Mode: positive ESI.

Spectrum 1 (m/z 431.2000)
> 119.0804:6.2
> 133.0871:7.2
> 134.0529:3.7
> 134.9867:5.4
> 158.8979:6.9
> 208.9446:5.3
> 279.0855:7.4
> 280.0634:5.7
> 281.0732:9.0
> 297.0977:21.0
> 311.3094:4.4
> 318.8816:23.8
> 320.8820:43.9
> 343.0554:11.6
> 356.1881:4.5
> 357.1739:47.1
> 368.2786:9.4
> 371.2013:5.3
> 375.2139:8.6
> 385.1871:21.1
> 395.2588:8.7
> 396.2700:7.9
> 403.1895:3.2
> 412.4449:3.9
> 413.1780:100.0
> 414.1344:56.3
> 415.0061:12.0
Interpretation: Tentative composition C22H32NaO7+. A better scan would help confirm this. Some main peaks are unassigned, so the spectrum may be mixed. Retention time: 11.6 min.

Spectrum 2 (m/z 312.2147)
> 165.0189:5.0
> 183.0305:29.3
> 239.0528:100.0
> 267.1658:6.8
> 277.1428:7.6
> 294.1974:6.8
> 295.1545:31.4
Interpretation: The ion is C17H30NO4+. A better scan would help confirm this. Some main peaks are unassigned, so the spectrum may be mixed. Retention time: 11.3 min.

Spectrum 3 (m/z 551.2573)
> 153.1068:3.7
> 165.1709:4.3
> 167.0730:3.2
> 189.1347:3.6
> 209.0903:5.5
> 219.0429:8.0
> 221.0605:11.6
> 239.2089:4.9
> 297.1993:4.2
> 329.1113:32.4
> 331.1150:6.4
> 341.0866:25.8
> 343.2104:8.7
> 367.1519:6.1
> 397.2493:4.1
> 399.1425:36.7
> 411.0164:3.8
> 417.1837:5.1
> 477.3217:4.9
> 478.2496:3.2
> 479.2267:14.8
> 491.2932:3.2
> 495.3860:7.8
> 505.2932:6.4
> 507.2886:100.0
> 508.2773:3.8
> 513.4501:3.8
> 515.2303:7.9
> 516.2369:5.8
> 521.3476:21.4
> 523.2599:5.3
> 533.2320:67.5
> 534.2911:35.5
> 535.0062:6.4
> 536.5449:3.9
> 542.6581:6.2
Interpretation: Tentative composition C30H40NaO8+. A better scan would help confirm this. Retention time: 11.3 min.

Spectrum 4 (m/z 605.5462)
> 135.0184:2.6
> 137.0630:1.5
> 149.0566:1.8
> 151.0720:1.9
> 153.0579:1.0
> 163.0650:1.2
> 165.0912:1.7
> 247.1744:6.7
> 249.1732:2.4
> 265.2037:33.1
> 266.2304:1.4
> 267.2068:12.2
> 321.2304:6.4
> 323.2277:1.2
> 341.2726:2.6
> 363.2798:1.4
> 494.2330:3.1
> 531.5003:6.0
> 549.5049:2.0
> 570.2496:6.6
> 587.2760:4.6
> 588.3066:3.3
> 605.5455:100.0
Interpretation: Tentative composition C39H73O4+. A better scan would help confirm this. Retention time: 11.5 min.

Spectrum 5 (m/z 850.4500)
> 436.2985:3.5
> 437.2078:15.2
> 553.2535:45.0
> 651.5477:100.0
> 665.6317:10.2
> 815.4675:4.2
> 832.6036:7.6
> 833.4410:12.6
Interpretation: Tentative composition C42H69NNaO15+. A better scan would help confirm this. Some main peaks are unassigned, so the spectrum may be mixed. Retention time: 10.6 min.

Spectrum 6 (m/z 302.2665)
> 102.0543:2.3 C4H8NO2+
> 116.0699:0.9
> 120.0648:24.7 C4H10NO3+
> 197.1887:12.1 C13H25O+
> 256.2617:8.8 C16H34NO+
> 284.2563:1.6 C17H34NO2+
> 302.2669:100.0 C17H36NO3+ precursor
Interpretation: [M+H]+ of C17H35NO3; a weak lead is CCCCCCCCCCCCCNC(C(=O)O)C(C)O or something close to it. Estimated probability 0.68. Retention time: 11.7 min.
Candidates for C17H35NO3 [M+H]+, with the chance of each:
  68% CCCCCCCCCCCCCNC(C(=O)O)C(C)O
  5% CCCCCCCCCCCC(C)NC(C(=O)O)C(C)O (in silico)
  27% none of these

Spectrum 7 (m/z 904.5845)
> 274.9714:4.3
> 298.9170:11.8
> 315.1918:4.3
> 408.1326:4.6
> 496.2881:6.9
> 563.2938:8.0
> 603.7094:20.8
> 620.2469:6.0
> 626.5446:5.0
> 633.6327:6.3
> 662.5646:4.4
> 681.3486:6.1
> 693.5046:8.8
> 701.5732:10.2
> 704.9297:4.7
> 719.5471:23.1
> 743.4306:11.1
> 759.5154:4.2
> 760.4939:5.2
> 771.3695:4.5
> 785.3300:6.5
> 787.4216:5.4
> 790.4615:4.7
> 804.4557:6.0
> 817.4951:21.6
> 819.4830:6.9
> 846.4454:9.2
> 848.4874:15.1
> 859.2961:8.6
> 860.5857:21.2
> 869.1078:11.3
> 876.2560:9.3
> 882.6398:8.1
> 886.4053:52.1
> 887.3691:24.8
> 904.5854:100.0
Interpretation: Tentative composition C47H87NO13P+. A better scan would help confirm this. Retention time: 11.3 min.

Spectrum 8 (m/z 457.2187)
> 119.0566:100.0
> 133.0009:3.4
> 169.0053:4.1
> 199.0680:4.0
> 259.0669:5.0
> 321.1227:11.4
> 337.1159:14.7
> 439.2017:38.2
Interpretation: Tentative composition C26H33O7+. This ion alone may not settle the call. Some main peaks are unassigned, so the spectrum may be mixed. Retention time: 11.5 min.

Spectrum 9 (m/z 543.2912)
> 135.0327:12.0
> 173.0248:16.2
> 185.0688:3.7
> 191.0993:7.9
> 209.0953:100.0 C15H13O+
> 341.1576:13.7 C17H25O7+
> 375.1934:34.9
> 451.2078:3.6
> 469.2157:4.8
> 525.2674:7.3
> 526.1567:6.3
Interpretation: Tentative composition C31H43O8+. A better scan would help confirm this. Estimated probability 0.69. Retention time: 11.1 min.

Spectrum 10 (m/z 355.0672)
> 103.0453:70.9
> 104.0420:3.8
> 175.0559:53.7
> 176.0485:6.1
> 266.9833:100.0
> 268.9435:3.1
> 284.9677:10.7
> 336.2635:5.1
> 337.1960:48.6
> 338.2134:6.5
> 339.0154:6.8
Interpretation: Likely siloxane background ion. A better scan would help confirm this. Estimated probability 0.93. Retention time: 11.4 min.

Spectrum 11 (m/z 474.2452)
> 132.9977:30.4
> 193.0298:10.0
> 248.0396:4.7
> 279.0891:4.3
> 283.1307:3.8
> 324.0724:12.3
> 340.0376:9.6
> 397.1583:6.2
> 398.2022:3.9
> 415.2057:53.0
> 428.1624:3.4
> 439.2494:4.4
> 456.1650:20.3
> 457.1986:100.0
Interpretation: Tentative composition C26H36NO7+. A better scan would help confirm this. Some main peaks are unassigned, so the spectrum may be mixed. Retention time: 11.5 min.

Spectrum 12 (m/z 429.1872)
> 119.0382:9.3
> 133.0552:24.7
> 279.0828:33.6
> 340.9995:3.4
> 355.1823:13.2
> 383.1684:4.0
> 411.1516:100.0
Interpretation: Tentative composition C24H29O7+. A better scan would help confirm this. Some main peaks are unassigned, so the spectrum may be mixed. Retention time: 11.6 min.

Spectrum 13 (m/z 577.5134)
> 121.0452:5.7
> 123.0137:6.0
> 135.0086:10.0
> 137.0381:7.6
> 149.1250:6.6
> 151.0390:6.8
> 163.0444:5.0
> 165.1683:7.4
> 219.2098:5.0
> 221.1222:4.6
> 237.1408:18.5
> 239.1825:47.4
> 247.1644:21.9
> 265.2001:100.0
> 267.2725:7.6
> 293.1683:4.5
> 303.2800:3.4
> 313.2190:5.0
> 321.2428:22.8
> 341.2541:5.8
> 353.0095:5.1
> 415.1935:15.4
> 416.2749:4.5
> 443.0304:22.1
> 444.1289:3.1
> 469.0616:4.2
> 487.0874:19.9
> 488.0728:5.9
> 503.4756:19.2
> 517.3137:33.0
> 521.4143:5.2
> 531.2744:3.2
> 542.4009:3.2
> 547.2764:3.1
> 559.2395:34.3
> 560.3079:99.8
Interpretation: The ion is C37H69O4+. A better scan would help confirm this. Retention time: 10.8 min.

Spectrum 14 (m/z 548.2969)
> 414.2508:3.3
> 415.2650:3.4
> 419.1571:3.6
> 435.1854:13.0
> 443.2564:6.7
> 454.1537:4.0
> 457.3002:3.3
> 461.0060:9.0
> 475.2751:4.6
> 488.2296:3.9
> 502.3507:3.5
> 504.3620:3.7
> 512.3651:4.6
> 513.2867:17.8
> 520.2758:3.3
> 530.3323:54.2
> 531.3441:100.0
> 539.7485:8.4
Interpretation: Tentative composition C33H42NO6+. A better scan would help confirm this. Some main peaks are unassigned, so the spectrum may be mixed. Retention time: 10.7 min.

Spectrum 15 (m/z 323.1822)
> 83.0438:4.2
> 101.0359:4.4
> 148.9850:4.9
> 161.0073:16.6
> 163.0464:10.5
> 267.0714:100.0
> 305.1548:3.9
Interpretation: Tentative composition C18H27O5+. A better scan would help confirm this. Some main peaks are unassigned, so the spectrum may be mixed. Retention time: 10.7 min.

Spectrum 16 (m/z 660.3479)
> 173.0654:34.9
> 475.2968:9.3 C35H39O+
> 493.2885:100.0
> 625.2490:28.4
> 642.4979:4.8
> 643.3582:13.4
Interpretation: [M+NH4]+ of C39H46O8, probably CC(C)(c1ccc(OCC(O)CO)cc1)c1ccc(OCC(O)COc2ccc(C(C)(C)c3ccc(OCC4CO4)cc3)cc2)cc1. A better scan would help confirm this. Estimated probability 0.72. Retention time: 11.7 min.
Candidates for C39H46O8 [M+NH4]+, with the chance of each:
  72% CC(C)(c1ccc(OCC(O)CO)cc1)c1ccc(OCC(O)COc2ccc(C(C)(C)c3ccc(OCC4CO4)cc3)cc2)cc1
  28% none of these

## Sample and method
Organism or sample type: Homo sapiens
MS platform: LTQ Orbitrap Velos
Preparation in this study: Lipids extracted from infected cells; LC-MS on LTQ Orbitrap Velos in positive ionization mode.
Sample metadata: material: cells; strain: 2B4; method: lipidomics, positive ionization, LTQ Orbitrap Velos; dose: MOI 5; time: 72 h post-infection; treatment: mock infection
Study: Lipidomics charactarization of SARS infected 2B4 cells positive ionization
Keywords: proteomics
MassIVE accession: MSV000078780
